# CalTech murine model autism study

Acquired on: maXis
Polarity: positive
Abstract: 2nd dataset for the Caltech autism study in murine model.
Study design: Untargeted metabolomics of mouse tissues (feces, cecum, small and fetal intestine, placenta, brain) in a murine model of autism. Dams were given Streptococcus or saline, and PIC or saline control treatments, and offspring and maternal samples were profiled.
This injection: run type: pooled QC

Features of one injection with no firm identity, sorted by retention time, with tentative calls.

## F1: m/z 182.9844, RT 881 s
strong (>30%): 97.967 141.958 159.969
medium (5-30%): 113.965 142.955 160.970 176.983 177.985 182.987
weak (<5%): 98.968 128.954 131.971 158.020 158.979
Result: Likely inorganic or metal-containing ion. (p = 0.80)

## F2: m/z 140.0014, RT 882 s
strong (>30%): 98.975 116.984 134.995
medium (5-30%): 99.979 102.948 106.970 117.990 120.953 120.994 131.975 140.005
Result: Likely inorganic or metal-containing ion. (p = 0.80)

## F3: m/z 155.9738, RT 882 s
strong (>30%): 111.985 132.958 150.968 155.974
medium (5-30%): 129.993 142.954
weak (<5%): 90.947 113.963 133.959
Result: Likely inorganic or metal-containing ion. (p = 0.80)

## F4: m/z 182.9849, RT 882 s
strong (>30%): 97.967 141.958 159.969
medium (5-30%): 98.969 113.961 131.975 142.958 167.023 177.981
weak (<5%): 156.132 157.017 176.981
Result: Likely inorganic or metal-containing ion. (p = 0.80)

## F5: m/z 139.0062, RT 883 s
strong (>30%): 98.975 [H3O4S+ loss of C3H4]
medium (5-30%): 95.972 116.983 120.997 128.027 134.997 139.003
weak (<5%): 98.949 115.971
Result: Ion formula probably C3H7O4S+. This scan alone may not settle the call. (p = 0.80)

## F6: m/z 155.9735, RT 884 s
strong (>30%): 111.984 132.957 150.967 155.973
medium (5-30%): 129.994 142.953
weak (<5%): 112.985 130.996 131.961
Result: Likely inorganic or metal-containing ion. (p = 0.80)

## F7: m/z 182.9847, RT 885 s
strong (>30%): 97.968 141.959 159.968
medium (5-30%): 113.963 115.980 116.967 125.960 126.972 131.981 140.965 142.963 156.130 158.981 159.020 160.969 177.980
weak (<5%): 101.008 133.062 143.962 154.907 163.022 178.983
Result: Likely inorganic or metal-containing ion. (p = 0.80)

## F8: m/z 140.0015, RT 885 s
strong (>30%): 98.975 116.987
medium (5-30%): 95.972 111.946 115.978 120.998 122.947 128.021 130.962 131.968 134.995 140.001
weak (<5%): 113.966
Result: Likely inorganic or metal-containing ion. (p = 0.80)

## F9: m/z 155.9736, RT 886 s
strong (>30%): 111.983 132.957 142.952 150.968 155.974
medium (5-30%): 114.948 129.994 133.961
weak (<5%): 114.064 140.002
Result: Likely inorganic or metal-containing ion. (p = 0.80)

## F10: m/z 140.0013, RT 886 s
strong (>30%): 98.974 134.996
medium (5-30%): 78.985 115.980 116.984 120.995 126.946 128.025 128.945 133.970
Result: Likely inorganic or metal-containing ion. (p = 0.80)

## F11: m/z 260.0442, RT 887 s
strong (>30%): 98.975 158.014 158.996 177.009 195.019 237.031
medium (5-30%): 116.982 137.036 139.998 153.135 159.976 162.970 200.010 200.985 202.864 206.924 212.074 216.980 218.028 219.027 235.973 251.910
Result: Probably not a sample metabolite as such: calcium adduct ion, CaC8H14NO6+. This scan alone may not settle the call. (p = 0.93)

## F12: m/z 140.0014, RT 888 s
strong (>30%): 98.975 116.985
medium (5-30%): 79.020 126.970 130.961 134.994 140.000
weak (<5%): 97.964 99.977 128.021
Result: Likely inorganic or metal-containing ion. (p = 0.80)

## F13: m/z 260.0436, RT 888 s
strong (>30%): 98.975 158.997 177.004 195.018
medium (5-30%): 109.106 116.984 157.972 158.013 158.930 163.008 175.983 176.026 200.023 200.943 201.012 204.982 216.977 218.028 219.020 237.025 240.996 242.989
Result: Probably not a sample metabolite as such: calcium adduct ion, CaC8H14NO6+. This scan alone may not settle the call. (p = 0.93)

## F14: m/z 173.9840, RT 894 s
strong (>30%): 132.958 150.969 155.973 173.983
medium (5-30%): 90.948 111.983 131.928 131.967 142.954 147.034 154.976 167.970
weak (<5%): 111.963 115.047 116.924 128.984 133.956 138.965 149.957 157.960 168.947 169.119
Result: Likely inorganic or metal-containing ion. (p = 0.80)

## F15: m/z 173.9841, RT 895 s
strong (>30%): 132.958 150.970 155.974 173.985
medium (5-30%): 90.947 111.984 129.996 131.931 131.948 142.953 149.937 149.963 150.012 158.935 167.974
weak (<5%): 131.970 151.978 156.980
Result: Likely inorganic or metal-containing ion. (p = 0.80)

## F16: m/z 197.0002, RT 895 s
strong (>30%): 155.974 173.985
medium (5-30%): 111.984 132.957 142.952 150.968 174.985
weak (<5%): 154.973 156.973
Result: Likely inorganic or metal-containing ion. (p = 0.80)

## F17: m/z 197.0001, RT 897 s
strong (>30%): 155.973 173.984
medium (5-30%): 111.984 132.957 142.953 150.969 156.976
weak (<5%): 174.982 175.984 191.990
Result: Likely inorganic or metal-containing ion. (p = 0.80)

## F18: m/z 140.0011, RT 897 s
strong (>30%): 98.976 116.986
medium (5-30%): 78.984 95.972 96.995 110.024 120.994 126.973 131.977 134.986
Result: Likely inorganic or metal-containing ion. (p = 0.80)
